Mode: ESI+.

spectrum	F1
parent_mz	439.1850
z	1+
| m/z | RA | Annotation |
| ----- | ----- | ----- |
| 365.1496 | 999 | C21H21N2O4+ (C3H6O2 lost) |
| 323.1392 | 657 | C19H19N2O3+ |
| 397.1764 | 437 | C22H25N2O5+ (C2H2O lost) |
| 361.1532 | 283 | C19H23NO6+• |
| 123.0417 | 266 |  |
| 407.1624 | 193 |  |
| 337.1554 | 178 | C20H21N2O3+ |
| 193.0836 | 176 |  |
| 97.0649 | 172 | C6H9O+ |
| 237.1095 | 160 |  |
| 251.1261 | 159 |  |
| 79.0544 | 148 | C6H7+ |
| 209.0788 | 145 |  |
| 181.0843 | 138 |  |
| 137.0589 | 133 | C8H9O2+ |
| 161.0959 | 128 | C11H13O+ |
| 311.1405 | 125 |  |
| 207.1001 | 122 |  |
| 107.0856 | 122 | C8H11+ |
| 305.1267 | 120 | C16H19NO5+• |
| 249.1111 | 119 |  |
| 121.1012 | 116 | C9H13+ |
| 95.0858 | 110 | C7H11+ |
| 165.0905 | 109 | C10H13O2+ |
| 93.0699 | 107 | C7H9+ |
| 95.0492 | 103 | C6H7O+ |
| 147.1165 | 100 | C11H15+ |
| 123.0806 | 99 |  |
$$$$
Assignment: C24H27N2O6+; most likely C24H26N2O6 as [M+H]+. No structure assigned. This scan alone may not settle the call. It comes off at 8.5 min.

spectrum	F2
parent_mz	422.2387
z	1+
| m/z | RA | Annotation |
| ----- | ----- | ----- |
| 387.2038 | 999 |  |
| 245.1384 | 491 | C12H21O5+ |
| 111.0442 | 442 | C6H7O2+ |
| 97.0651 | 349 | C6H9O+ |
| 111.0806 | 346 | C7H11O+ |
| 99.0440 | 322 | C5H7O2+ |
| 189.1121 | 282 | C9H17O4+ |
| 115.0753 | 267 | C6H11O2+ |
| 217.1065 | 263 | C10H17O5+ |
| 157.0859 | 241 | C8H13O3+ |
| 83.0857 | 235 | C6H11+ |
| 101.0601 | 204 | C5H9O2+ |
| 139.0755 | 199 | C8H11O2+ |
| 123.0807 | 196 |  |
| 161.0811 | 184 | C7H13O4+ |
| 405.1898 | 181 |  |
| 129.0547 | 174 | C6H9O3+ |
| 109.0650 | 169 | C7H9O+ |
| 369.2076 | 163 |  |
| 143.0705 | 161 | C7H11O3+ |
| 185.0808 | 154 | C9H13O4+ |
| 95.0856 | 153 | C7H11+ |
| 83.0492 | 143 | C5H7O+ |
| 85.0648 | 140 | C5H9O+ |
| 81.0702 | 131 | C6H9+ |
| 213.1116 | 129 | C11H17O4+ |
| 109.1012 | 127 | C8H13+ |
| 113.0595 | 127 | C6H9O2+ |
$$$$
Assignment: C19H36NO9+; most likely C19H32O9 as [M+NH4]+. No structure assigned. It comes off at 8.7 min.

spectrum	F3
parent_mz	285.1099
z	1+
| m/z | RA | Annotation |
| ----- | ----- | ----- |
| 285.1097 | 999 | C15H18NaO4+ (precursor) |
| 240.2324 | 468 |  |
| 123.0803 | 84 |  |
| 225.1286 | 84 |  |
| 123.0420 | 80 | C5H8NaO2+ |
| 95.0855 | 79 | C7H11+ |
| 109.0648 | 79 | C7H9O+ |
| 133.1010 | 75 | C10H13+ |
| 121.1012 | 73 | C9H13+ |
| 97.0648 | 70 | C6H9O+ |
| 101.0599 | 68 | C5H9O2+ |
| 109.1012 | 68 | C8H13+ |
| 181.0840 | 65 | C8H14NaO3+ |
| 137.0962 | 60 | C9H13O+ |
| 197.0791 | 59 | C8H14NaO4+ (C7H4 lost) |
| 157.1016 | 59 | C12H13+ |
| 80.9481 | 59 |  |
| 149.0963 | 59 | C10H13O+ |
| 197.1328 | 55 |  |
| 239.1426 | 53 |  |
| 267.1379 | 53 |  |
| 107.0857 | 53 | C8H11+ |
| 211.1125 | 50 | C15H15O+ (H3NaO3 lost) |
| 211.0941 | 49 |  |
| 95.0493 | 48 | C6H7O+ |
| 143.0856 | 46 | C11H11+ |
| 111.0805 | 45 | C7H11O+ |
| 175.1115 | 45 | C12H15O+ |
$$$$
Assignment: C15H18NaO4+; most likely C15H18O4 as [M+Na]+. No structure assigned. It comes off at 8.8 min.

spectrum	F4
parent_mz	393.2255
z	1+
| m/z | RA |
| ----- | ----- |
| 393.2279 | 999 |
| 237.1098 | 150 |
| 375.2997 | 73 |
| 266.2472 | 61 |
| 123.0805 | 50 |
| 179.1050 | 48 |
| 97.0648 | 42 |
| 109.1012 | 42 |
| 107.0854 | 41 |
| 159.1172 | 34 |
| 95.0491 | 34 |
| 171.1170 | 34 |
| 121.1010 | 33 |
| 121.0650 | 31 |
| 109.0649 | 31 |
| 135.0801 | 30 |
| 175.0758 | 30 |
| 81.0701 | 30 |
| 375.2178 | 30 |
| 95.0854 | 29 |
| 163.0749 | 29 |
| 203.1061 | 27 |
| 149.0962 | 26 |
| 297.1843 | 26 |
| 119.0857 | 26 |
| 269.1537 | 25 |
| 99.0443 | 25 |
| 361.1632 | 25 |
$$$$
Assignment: Low-mass fragments fit 171.1170 C13H15+, 159.1172 C12H15+, 149.0962 C10H13O+, 135.0801 C9H11O+, 121.1010 C9H13+, 121.0650 C8H9O+, 119.0857 C9H11+, 109.1012 C8H13+, 109.0649 C7H9O+, 107.0854 C8H11+, 99.0443 C5H7O2+, 97.0648 C6H9O+, 95.0854 C7H11+, 95.0491 C6H7O+, 81.0701 C6H9+. It comes off at 8.9 min.

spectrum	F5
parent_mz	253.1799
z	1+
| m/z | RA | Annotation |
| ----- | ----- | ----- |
| 253.1812 | 999 | C15H25O3+ (precursor) |
| 123.0418 | 923 |  |
| 197.1172 | 908 | C11H17O3+ (C4H8 lost) |
| 95.0855 | 551 | C7H11+ |
| 179.1066 | 523 | C11H15O2+ (C4H10O lost) |
| 195.1003 | 516 |  |
| 133.1013 | 508 | C10H13+ |
| 109.1013 | 500 | C8H13+ |
| 119.0854 | 490 | C9H11+ |
| 123.0805 | 474 |  |
| 193.1227 | 444 | C12H17O2+ (C3H8O lost) |
| 137.0579 | 442 |  |
| 121.1013 | 424 | C9H13+ |
| 235.1699 | 413 | C15H23O2+ (H2O lost) |
| 175.1481 | 393 | C13H19+ (C2H6O3 lost) |
| 179.0681 | 390 |  |
| 175.1117 | 377 | C12H15O+ (C3H10O2 lost) |
| 225.1484 | 332 | C13H21O3+ (C2H4 lost) |
| 107.0859 | 320 | C8H11+ |
| 147.1169 | 320 | C11H15+ |
| 235.1323 | 313 |  |
| 135.0805 | 303 | C9H11O+ |
| 81.0701 | 301 | C6H9+ |
| 137.0962 | 299 | C9H13O+ |
| 161.0964 | 289 |  |
| 135.1170 | 279 | C10H15+ |
| 95.0490 | 269 | C6H7O+ |
| 111.0805 | 268 | C7H11O+ |
$$$$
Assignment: C15H25O3+; most likely C15H24O3 as [M+H]+. No structure assigned. It comes off at 9.5 min.

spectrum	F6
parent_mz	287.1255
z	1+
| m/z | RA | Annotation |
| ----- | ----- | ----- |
| 287.1261 | 999 | C15H20NaO4+ (precursor) |
| 269.1534 | 388 |  |
| 227.1431 | 273 |  |
| 187.1120 | 267 | C13H15O+ |
| 159.1164 | 252 | C12H15+ |
| 121.1011 | 236 | C9H13+ |
| 97.0650 | 226 | C6H9O+ |
| 123.0806 | 215 |  |
| 171.1168 | 209 | C13H15+ |
| 107.0857 | 194 | C8H11+ |
| 173.1325 | 185 | C13H17+ |
| 109.0648 | 184 | C7H9O+ |
| 111.0807 | 181 | C7H11O+ |
| 111.0441 | 176 | C6H7O2+ |
| 95.0856 | 175 | C7H11+ |
| 81.0700 | 171 | C6H9+ |
| 269.1893 | 170 |  |
| 133.1011 | 166 | C10H13+ |
| 145.1013 | 164 | C11H13+ |
| 109.1014 | 162 | C8H13+ |
| 119.0856 | 160 | C9H11+ |
| 105.0699 | 159 | C8H9+ |
| 185.1325 | 157 | C14H17+ |
| 135.0807 | 151 | C9H11O+ |
| 241.1596 | 151 |  |
| 167.1430 | 151 | C11H19O+ |
| 93.0699 | 150 | C7H9+ |
| 185.0961 | 143 | C13H13O+ |
$$$$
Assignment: Composition C15H20NaO4+; not identified further. This ion alone may not settle the call. It comes off at 9.7 min.

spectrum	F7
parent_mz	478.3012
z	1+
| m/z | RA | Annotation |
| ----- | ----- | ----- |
| 259.1542 | 999 | C13H23O5+ |
| 443.2643 | 864 | C23H39O8+ (H2O + NH3 lost) |
| 125.0962 | 730 | C8H13O+ |
| 203.1279 | 555 | C10H19O4+ |
| 227.1279 | 464 | C12H19O4+ |
| 97.1012 | 448 | C7H13+ |
| 189.1122 | 263 | C9H17O4+ |
| 135.0806 | 214 | C9H11O+ |
| 107.0854 | 204 | C8H11+ |
| 153.0911 | 180 | C9H13O2+ |
| 99.0442 | 161 | C5H7O2+ |
| 97.0649 | 132 | C6H9O+ |
| 171.1019 | 124 | C9H15O3+ |
| 83.0857 | 107 | C6H11+ |
| 123.0807 | 84 |  |
| 93.0699 | 82 | C7H9+ |
| 157.1220 | 77 | C9H17O2+ |
| 111.0804 | 72 | C7H11O+ |
| 109.1013 | 72 | C8H13+ |
| 81.0700 | 70 | C6H9+ |
| 95.0855 | 63 | C7H11+ |
| 79.0545 | 60 | C6H7+ |
| 115.0752 | 53 | C6H11O2+ |
| 429.2489 | 52 | C22H37O8+ (CH7NO lost) |
| 101.0598 | 42 | C5H9O2+ |
| 121.1011 | 42 | C9H13+ |
| 113.0597 | 40 | C6H9O2+ |
| 157.0862 | 38 |  |
$$$$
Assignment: Ion formula probably C23H44NO9+. It comes off at 10.1 min.

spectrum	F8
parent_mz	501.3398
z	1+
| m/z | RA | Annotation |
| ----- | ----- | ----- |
| 501.3391 | 999 | C25H50NaO8+ (precursor) |
| 261.1307 | 297 | C10H22NaO6+ |
| 123.0417 | 225 | C5H8NaO2+ |
| 181.0836 | 89 | C8H14NaO3+ |
| 123.0806 | 88 |  |
| 237.1104 | 80 |  |
| 137.0577 | 78 | C6H10NaO2+ |
| 197.0787 | 71 | C8H14NaO4+ |
| 195.1001 | 54 | C9H16NaO3+ |
| 109.1014 | 46 | C8H13+ |
| 209.0783 | 46 |  |
| 95.0855 | 44 | C7H11+ |
| 223.0938 | 44 |  |
| 295.1519 | 43 |  |
| 97.0651 | 37 | C6H9O+ |
| 99.0443 | 35 | C5H7O2+ |
| 121.0629 | 33 | C6H10NaO+ |
| 193.0839 | 33 |  |
| 235.1310 | 32 |  |
| 137.0964 | 31 | C9H13O+ |
| 139.0737 | 30 | C6H12NaO2+ |
| 427.2295 | 30 |  |
| 121.1012 | 30 | C9H13+ |
| 221.1147 | 29 |  |
| 179.0686 | 29 |  |
| 177.0896 | 28 |  |
| 81.0703 | 28 | C6H9+ |
| 125.0209 | 26 | C4H6NaO3+ |
$$$$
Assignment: Tentatively CCCCCCCCCCCCOCCOCCOCCOCCOCCOCC(=O)OC or a related isomer (C25H50O8, [M+Na]+). This ion alone may not settle the call. It comes off at 11.0 min.

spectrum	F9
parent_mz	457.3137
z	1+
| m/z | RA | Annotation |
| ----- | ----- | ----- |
| 123.0417 | 999 | C5H8NaO2+ |
| 217.1049 | 836 | C8H18NaO5+ |
| 137.0574 | 578 | C6H10NaO2+ |
| 197.0782 | 272 | C8H14NaO4+ |
| 181.0838 | 230 | C8H14NaO3+ |
| 121.0624 | 200 | C6H10NaO+ |
| 195.0990 | 200 | C9H16NaO3+ |
| 179.0684 | 191 |  |
| 109.1016 | 172 | C8H13+ |
| 123.0805 | 168 |  |
| 267.1209 | 162 |  |
| 193.0829 | 153 |  |
| 95.0856 | 147 | C7H11+ |
| 237.1100 | 142 |  |
| 209.0786 | 127 |  |
| 123.1168 | 123 | C9H15+ |
| 289.1254 | 109 | C11H22NaO7+ |
| 295.1518 | 106 |  |
| 211.0946 | 102 | C9H16NaO4+ |
| 83.0857 | 100 | C6H11+ |
| 327.1413 | 95 |  |
| 251.1253 | 93 |  |
| 165.0523 | 93 |  |
| 253.1056 | 90 |  |
| 81.0702 | 89 | C6H9+ |
| 107.0858 | 89 | C8H11+ |
| 311.1480 | 87 |  |
| 97.0652 | 86 | C6H9O+ |
$$$$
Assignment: Ion formula probably C23H46NaO7+. It comes off at 11.0 min.

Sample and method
Source given for the study: environmental samples
MS platform: Q Exactive
Extract: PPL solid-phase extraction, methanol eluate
Setting: dark incubation experiment
Material: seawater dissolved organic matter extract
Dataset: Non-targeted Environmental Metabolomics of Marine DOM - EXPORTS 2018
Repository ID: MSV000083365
